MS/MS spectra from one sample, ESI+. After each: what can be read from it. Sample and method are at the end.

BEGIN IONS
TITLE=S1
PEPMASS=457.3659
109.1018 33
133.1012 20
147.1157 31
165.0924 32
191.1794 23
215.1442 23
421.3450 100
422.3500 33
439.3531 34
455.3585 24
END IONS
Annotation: Composition C30H49O3+; not identified further. A better scan would help confirm this. tR 445 s.

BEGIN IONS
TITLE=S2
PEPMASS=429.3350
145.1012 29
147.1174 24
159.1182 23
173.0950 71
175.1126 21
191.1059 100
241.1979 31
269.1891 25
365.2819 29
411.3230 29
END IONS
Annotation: C28H45O3+; most likely C28H44O3 as [M+H]+. No structure assigned. Confidence 0.73. tR 446 s.
Annotated peaks: m/z 145.1012 C11H13+; m/z 147.1174 C11H15+; m/z 173.0950 C12H13O+; m/z 191.1059 C12H15O2+; m/z 269.1891 C19H25O+; m/z 365.2819 C26H37O+ loss of C2H8O2
Possible structures for C28H44O3 [M+H]+ (probability): Ergosterol peroxide, CC(C)C(C)C=CC(C)C1CCC2C1(C)CCC1C23C=CC2(CC(O)CCC12C)OO3: 0.24; 3beta,5alpha-dihydroxyergosta-7,22-dien-6-one, CC(C)C(C)C=CC(C)C1CCC2C3=CC(=O)C4(O)CC(O)CCC4(C)C3CCC21C: 0.22; Ananstrep C, CC(C)C(C)C=CC(C)C1CCC2C3=C(CCC21C)C1(C)CCC(O)CC12OC2C3O: 0.07; something else: 0.47

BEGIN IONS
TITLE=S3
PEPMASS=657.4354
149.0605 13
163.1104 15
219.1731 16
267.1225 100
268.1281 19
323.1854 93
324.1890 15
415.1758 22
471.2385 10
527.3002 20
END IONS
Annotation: [M+H]+ of C39H60O8; best candidate, uncertain: CC(C)(C)c1cc(CCC(=O)OCC(CO)(CO)COC(=O)CCc2cc(C(C)(C)C)c(O)c(C(C)(C)C)c2)cc(C(C)(C)C)c1O. Confidence 0.63. tR 448 s.
Annotated peaks: m/z 149.0605 C9H9O2+; m/z 219.1731 C15H23O+; m/z 267.1225 C14H19O5+; m/z 323.1854 C18H27O5+; m/z 415.1758 C23H27O7+; m/z 471.2385 C27H35O7+; m/z 527.3002 C31H43O7+
Possible structures for C39H60O8 [M+H]+ (probability): CC(C)(C)c1cc(CCC(=O)OCC(CO)(CO)COC(=O)CCc2cc(C(C)(C)C)c(O)c(C(C)(C)C)c2)cc(C(C)(C)C)c1O: 0.63; CC(C)(C)c1cc(CCC(=O)OCC(C)(COC(=O)CCc2cc(C(C)(C)C)c(O)c(C(C)(C)C)c2)C(O)O)cc(C(C)(C)C)c1O: 0.07; something else: 0.30

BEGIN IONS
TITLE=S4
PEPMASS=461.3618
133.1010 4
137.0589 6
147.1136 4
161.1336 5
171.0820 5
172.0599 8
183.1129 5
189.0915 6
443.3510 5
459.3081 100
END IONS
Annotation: Tentative composition C29H49O4+. Some main peaks are unassigned, so the spectrum may be mixed. tR 448 s.

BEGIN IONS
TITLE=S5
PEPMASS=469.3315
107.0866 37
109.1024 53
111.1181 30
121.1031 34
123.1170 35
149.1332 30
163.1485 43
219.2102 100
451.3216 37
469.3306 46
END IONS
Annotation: Composition C30H45O4+; not identified further. tR 449 s.

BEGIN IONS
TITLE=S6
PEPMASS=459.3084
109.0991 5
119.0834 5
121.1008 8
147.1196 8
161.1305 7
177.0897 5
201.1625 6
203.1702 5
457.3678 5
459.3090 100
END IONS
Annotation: Tentative composition C28H43O5+. A better scan would help confirm this. tR 449 s.

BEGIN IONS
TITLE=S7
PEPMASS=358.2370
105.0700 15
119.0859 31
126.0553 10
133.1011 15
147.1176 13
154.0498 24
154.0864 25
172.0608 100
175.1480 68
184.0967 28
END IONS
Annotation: C22H32NO3+; most likely C22H31NO3 as [M+H]+. No structure assigned. Confidence 0.97. tR 453 s.
Annotated peaks: m/z 105.0700 C8H9+; m/z 119.0859 C9H11+; m/z 126.0553 C6H8NO2+; m/z 133.1011 C10H13+; m/z 147.1176 C11H15+; m/z 154.0498 C7H8NO3+; m/z 154.0864 C8H12NO2+; m/z 175.1480 C13H19+; m/z 184.0967 C9H14NO3+
Possible structures for C22H31NO3 [M+H]+ (probability): CC=CC1C=CC2CC(C)CCC2C1(C)C(O)=C1C(=O)C(C)N(C)C1=O (in silico): 0.21; something else: 0.79

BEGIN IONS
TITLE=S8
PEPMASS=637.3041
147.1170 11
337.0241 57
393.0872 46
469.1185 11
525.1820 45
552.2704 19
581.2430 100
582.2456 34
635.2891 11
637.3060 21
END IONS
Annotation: Tentative composition C33H51O8P2+. Confidence 0.58. tR 453 s.
Annotated peaks: m/z 147.1170 C11H15+; m/z 393.0872 C15H23O8P2+; m/z 469.1185 C21H27O8P2+; m/z 525.1820 C25H35O8P2+; m/z 581.2430 C29H43O8P2+ loss of C4H8; m/z 637.3060 precursor
Possible structures for C33H50O8P2 [M+H]+ (probability): CC(C)(C)c1ccc(OP2(=O)OCC3(CO2)COP(=O)(Oc2ccc(C(C)(C)C)cc2C(C)(C)C)OC3)c(C(C)(C)C)c1: 0.47; something else: 0.53

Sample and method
Source: Atta texana
Acquired on: maXis
This injection: setting: trash location TT; extract: dichloromethane-methanol (2:1); material: ant trash material; method: C18 reversed phase LC, maXis Q-TOF, ESI positive
Title: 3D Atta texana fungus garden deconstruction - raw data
